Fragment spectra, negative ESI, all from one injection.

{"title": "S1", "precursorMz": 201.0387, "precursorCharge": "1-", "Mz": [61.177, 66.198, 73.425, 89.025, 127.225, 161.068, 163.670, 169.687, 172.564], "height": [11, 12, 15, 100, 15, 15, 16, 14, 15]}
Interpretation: Best ion formula, uncertain: C7H6N4NaO2-. Another ion of the same compound would help confirm this. Much of the strong signal is not assigned to this ion. It comes off at 867 s. CE 53.

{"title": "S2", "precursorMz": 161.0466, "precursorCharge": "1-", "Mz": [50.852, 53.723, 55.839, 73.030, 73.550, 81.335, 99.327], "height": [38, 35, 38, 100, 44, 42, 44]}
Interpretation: Best ion formula, uncertain: C7H5N4O-. Another ion of the same compound would help confirm this. Much of the strong signal is not assigned to this ion. It comes off at 870 s. CE 53.

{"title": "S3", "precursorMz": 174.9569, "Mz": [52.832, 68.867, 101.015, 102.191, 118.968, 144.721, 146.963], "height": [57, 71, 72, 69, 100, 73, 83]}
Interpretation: Likely inorganic or metal-containing ion. A better scan would help confirm this. (p = 0.78). It comes off at 871 s. CE 53.

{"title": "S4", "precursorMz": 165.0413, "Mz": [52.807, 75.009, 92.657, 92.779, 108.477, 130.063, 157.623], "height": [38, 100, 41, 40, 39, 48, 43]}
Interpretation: Best ion formula, uncertain: C6H5N4O2-. Another ion of the same compound would help confirm this. Much of the strong signal is not assigned to this ion. It comes off at 874 s. CE 53.

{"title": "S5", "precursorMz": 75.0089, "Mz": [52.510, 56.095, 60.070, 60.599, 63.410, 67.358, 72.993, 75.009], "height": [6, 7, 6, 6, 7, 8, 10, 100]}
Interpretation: Likely formula C2H4O3 ([M-H]-, ion C2H3O3-). It comes off at 877 s. CE 53.

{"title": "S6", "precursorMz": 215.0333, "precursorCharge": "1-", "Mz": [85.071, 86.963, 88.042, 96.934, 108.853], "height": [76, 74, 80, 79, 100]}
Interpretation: Likely inorganic or metal-containing ion. (p = 0.65). It comes off at 877 s. CE 53.

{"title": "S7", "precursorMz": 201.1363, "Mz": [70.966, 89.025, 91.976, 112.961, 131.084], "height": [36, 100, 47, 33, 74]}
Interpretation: Best ion formula, uncertain: C8H17N4O2-. A better scan would help confirm this. Much of the strong signal is not assigned to this ion. The spectrum may be mixed. It comes off at 878 s. CE 53.

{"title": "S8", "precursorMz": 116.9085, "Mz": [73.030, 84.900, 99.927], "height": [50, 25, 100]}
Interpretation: Likely inorganic or metal-containing ion. A better scan would help confirm this. (p = 0.78) The spectrum may be mixed. It comes off at 884 s. CE 53.

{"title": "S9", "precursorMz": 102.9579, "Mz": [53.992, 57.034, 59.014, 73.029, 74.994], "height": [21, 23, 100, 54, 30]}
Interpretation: Unknown. The spectrum may be mixed. It comes off at 884 s. CE 53.

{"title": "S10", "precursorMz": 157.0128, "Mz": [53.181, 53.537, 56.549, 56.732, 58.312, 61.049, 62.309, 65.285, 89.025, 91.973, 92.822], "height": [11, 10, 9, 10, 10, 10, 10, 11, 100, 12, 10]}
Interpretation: Best ion formula, uncertain: C5H2N4NaO-. Another ion of the same compound would help confirm this. Much of the strong signal is not assigned to this ion. It comes off at 887 s. CE 53.

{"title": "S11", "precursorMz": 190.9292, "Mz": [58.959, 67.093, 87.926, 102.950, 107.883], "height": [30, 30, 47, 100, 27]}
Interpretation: Likely inorganic or metal-containing ion. (p = 0.80). It comes off at 887 s. CE 53.

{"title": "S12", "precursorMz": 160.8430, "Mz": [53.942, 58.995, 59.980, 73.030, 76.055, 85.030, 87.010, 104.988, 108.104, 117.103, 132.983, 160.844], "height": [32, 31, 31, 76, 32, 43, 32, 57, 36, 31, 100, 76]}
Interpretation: Likely inorganic or metal-containing ion. A better scan would help confirm this. (p = 0.78) The spectrum may be mixed. It comes off at 888 s. CE 53.

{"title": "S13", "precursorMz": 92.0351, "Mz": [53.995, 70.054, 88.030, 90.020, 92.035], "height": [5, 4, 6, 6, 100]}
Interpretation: Best ion formula, uncertain: C2H6NO3-. It comes off at 890 s. CE 53.

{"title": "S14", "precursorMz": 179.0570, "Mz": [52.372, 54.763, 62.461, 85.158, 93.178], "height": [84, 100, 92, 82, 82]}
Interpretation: Best ion formula, uncertain: C7H7N4O2-. A better scan would help confirm this. Much of the strong signal is not assigned to this ion. It comes off at 890 s. CE 53.

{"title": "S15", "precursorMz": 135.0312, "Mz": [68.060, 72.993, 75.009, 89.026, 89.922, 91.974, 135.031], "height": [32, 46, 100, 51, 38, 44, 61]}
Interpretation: Best ion formula, uncertain: C5H3N4O-. A better scan would help confirm this. The spectrum may be mixed. It comes off at 891 s. CE 53.

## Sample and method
Organism or sample type: Rattus norvegicus
Mass spectrometer: Thermo Q Exactive Orbitrap
Preparation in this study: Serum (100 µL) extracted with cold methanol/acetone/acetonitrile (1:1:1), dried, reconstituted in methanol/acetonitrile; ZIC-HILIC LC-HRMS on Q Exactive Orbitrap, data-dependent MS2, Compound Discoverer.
Sample metadata: treatment: fluoxetine; time: 3 weeks treatment; material: serum; dose: 15 mg/kg/day; health: control (group housed)
Data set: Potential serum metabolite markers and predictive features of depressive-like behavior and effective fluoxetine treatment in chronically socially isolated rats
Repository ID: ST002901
